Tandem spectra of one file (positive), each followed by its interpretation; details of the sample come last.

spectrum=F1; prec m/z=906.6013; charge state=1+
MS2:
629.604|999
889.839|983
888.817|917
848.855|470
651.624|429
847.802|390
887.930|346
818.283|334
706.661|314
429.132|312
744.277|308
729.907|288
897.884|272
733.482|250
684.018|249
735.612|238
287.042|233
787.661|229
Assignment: Best ion formula, uncertain: C47H89NO13P+. Some main peaks are unassigned, so the spectrum may be mixed. tR 3089 s.

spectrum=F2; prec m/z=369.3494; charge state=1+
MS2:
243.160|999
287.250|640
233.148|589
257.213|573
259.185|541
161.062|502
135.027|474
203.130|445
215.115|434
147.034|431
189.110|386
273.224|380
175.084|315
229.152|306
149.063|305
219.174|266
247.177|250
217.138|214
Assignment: Composition C27H45+; not identified further. This scan alone may not settle the call. tR 3090 s.

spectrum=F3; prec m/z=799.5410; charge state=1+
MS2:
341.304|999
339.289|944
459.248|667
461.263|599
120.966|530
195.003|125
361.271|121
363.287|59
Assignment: Best ion formula, uncertain: C42H81NaO10P+. tR 3090 s.
Assigned peaks: 461.263: C21H43NaO7P+; 459.248: C21H41NaO7P+; 363.287: C21H40NaO3+; 361.271: C21H38NaO3+; 341.304: C21H41O3+; 339.289: C21H39O3+; 195.003: C3H9NaO6P+

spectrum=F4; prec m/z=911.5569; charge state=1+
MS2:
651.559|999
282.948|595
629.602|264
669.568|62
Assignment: Probably PI 38:3, C47H85O13P, as [M+Na]+. This scan alone may not settle the call. tR 3092 s.
Assigned peaks: 629.602: C46H77+; 282.948: C6H4O11P+

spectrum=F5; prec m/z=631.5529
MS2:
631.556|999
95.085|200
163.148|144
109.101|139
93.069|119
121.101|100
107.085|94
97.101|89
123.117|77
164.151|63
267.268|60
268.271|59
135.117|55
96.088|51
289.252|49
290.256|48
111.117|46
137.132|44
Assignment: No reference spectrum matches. No formula scored well. Low-mass fragments fit 163.148 C12H19+, 137.132 C10H17+, 135.117 C10H15+, 123.117 C9H15+, 121.101 C9H13+, 111.117 C8H15+, 109.101 C8H13+, 107.085 C8H11+, 97.101 C7H13+, 95.085 C7H11+, 93.069 C7H9+. tR 3097 s.

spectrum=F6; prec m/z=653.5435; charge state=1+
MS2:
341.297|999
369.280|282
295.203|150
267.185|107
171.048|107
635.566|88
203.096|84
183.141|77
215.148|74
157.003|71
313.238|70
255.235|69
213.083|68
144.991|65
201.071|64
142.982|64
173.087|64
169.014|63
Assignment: Composition C43H73O4+; not identified further. This scan alone may not settle the call. Some main peaks are unassigned, so the spectrum may be mixed. tR 3116 s.

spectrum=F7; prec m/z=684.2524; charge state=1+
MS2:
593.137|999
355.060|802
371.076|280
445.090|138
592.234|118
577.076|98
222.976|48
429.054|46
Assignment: Likely siloxane background ion. This scan alone may not settle the call. tR 3118 s.

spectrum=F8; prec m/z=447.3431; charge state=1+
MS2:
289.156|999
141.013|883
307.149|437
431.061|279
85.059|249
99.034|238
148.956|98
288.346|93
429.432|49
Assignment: Best ion formula, uncertain: C28H47O4+. This scan alone may not settle the call. Some main peaks are unassigned, so the spectrum may be mixed. tR 3119 s.

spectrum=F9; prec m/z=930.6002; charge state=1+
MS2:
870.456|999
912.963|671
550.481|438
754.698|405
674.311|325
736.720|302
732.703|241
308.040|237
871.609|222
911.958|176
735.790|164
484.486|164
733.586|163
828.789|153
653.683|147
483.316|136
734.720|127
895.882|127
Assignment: Best ion formula, uncertain: C49H89NO13P+. This scan alone may not settle the call. Some main peaks are unassigned, so the spectrum may be mixed. tR 3120 s.

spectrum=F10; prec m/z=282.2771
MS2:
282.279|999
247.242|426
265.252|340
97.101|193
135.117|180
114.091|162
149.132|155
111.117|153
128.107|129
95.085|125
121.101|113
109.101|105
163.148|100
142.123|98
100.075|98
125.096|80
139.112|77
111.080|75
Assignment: Tentatively the lipid FA 18:1 amide (C18H35NO, [M+H]+). tR 3134 s.
Assigned peaks: 282.279: C18H36NO+ (precursor); 265.252: C18H33O+ (loss of NH3); 247.242: C18H31+ (loss of H2O + NH3); 149.132: C11H17+; 142.123: C8H16NO+; 139.112: C9H15O+; 135.117: C10H15+; 128.107: C7H14NO+; 125.096: C8H13O+; 121.101: C9H13+; 114.091: C6H12NO+; 111.117: C8H15+; 111.080: C7H11O+; 109.101: C8H13+; 100.075: C5H10NO+; 97.101: C7H13+; 95.085: C7H11+

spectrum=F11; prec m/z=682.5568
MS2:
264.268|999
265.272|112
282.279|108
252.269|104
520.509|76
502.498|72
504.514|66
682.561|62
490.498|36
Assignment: Probably HexCer 34:1;O2, C40H77NO8, as [M+H-H2O]+. tR 3136 s.
Assigned peaks: 682.561: C40H76NO7+ (precursor); 520.509: C34H66NO2+; 504.514: C34H66NO+; 502.498: C34H64NO+; 282.279: C18H36NO+; 264.268: C18H34N+; 252.269: C17H34N+

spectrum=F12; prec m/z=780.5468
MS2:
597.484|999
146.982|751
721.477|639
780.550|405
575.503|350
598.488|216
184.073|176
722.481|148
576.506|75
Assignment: Tentatively the lipid PC 34:2 (C42H80NO8P, [M+Na]+). tR 3140 s.
Assigned peaks: 780.550: C42H80NNaO8P+ (precursor); 721.477: C39H71NaO8P+ (loss of C3H9N); 575.503: C37H67O4+; 146.982: C2H5NaO4P+

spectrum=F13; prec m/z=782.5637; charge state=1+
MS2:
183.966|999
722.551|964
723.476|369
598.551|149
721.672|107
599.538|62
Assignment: Best ion formula, uncertain: C42H82NNaO8P+. tR 3145 s.

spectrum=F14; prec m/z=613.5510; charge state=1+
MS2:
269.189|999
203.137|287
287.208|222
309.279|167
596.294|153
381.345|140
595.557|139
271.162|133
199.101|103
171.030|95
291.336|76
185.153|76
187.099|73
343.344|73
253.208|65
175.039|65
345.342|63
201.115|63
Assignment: Best ion formula, uncertain: C41H73O3+. This scan alone may not settle the call. tR 3147 s.

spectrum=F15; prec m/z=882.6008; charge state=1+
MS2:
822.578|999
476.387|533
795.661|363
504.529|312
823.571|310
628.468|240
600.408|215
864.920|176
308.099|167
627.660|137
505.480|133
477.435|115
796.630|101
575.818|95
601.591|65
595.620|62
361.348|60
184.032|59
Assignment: Best ion formula, uncertain: C45H89NO13P+. Another ion of the same compound would help confirm this. tR 3156 s.

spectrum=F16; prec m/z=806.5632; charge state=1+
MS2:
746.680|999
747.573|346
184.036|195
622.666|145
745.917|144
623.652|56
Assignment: Best ion formula, uncertain: C46H81NO8P+. Some main peaks are unassigned, so the spectrum may be mixed. tR 3159 s.

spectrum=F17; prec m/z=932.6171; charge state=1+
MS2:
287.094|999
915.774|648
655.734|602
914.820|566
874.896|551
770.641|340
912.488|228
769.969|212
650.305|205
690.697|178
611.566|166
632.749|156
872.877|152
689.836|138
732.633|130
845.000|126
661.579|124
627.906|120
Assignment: Best ion formula, uncertain: C49H91NO13P+. This scan alone may not settle the call. Some main peaks are unassigned, so the spectrum may be mixed. tR 3162 s.

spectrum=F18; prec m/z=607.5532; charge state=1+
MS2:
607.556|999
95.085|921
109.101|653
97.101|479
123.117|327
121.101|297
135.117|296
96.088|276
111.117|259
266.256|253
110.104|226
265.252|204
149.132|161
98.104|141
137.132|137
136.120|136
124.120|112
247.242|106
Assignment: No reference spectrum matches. Formula candidates: C41H71N2O+, score 0.11. Low-mass fragments fit 149.132 C11H17+, 137.132 C10H17+, 135.117 C10H15+, 123.117 C9H15+, 121.101 C9H13+, 111.117 C8H15+, 109.101 C8H13+, 97.101 C7H13+, 95.085 C7H11+. tR 3166 s.

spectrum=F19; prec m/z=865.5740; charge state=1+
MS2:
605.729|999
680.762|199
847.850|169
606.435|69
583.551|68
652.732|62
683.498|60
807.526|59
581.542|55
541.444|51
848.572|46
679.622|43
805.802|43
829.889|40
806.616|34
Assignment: Best ion formula, uncertain: C45H86O13P+. Another ion of the same compound would help confirm this. Some main peaks are unassigned, so the spectrum may be mixed. tR 3171 s.

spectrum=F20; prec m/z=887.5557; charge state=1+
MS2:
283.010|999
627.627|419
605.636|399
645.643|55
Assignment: Best ion formula, uncertain: C45H85NaO13P+. This scan alone may not settle the call. tR 3180 s.

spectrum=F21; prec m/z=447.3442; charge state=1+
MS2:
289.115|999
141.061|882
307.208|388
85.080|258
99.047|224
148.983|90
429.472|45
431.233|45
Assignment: Best ion formula, uncertain: C28H47O4+. This scan alone may not settle the call. Some main peaks are unassigned, so the spectrum may be mixed. tR 3181 s.

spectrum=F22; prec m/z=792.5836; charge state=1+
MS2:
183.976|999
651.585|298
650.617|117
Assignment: Best ion formula, uncertain: C46H83NO7P+. tR 3184 s.
Assigned peaks: 651.585: C41H80O3P+

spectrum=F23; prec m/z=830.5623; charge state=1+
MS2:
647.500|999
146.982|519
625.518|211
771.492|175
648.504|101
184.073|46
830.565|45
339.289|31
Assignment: Ion C46H82NNaO8P+, likely [M+Na]+ of C46H82NO8P; structure open. Likely class: Glycerophospholipids. tR 3189 s.
Assigned peaks: 830.565: C46H82NNaO8P+ (precursor); 771.492: C43H73NaO8P+ (loss of C3H9N); 146.982: C2H5NaO4P+

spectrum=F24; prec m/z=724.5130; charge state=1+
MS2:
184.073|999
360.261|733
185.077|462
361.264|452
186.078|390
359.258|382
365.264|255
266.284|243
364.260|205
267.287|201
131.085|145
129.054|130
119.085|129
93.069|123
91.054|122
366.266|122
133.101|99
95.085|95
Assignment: Best ion formula, uncertain: C41H73NO7P+. What was isolated is the M+2 isotope of that ion. tR 3193 s.

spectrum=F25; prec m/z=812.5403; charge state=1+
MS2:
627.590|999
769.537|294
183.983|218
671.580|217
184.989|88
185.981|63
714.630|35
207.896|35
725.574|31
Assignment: Composition C44H79NO10P+; not identified further. This scan alone may not settle the call. tR 3196 s.

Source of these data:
Source: Homo sapiens
MS platform: LTQ Orbitrap Velos
Treatment: mock infection
Material: Calu-3 2B4 cells
Method: lipidomics, positive mode
Time: 24 hours
Study: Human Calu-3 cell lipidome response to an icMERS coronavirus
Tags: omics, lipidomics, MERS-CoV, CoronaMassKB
